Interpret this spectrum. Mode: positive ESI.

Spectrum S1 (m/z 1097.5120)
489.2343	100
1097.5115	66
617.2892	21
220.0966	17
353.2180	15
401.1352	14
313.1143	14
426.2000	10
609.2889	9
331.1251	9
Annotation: Ion C56H70N10NaO12+, likely [2M+Na]+ of C28H35N5O6; structure open. Another ion of the same compound would help confirm this. It comes off at 259 s.
Fragment ions: m/z 220.0966 C12H14NO3+; m/z 1097.5115 C56H70N10NaO12+ (precursor)

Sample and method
Source: Burkholderia
Acquired on: Orbitrap ID-X
Preparation in this study: Culture extracts made by butanol extraction, XAD resin adsorption or methanol pellet extraction; non-targeted LC-MS/MS on an Orbitrap ID-X.
Method: Orbitrap ID-X LC-MS/MS
Extract: XAD resin
Data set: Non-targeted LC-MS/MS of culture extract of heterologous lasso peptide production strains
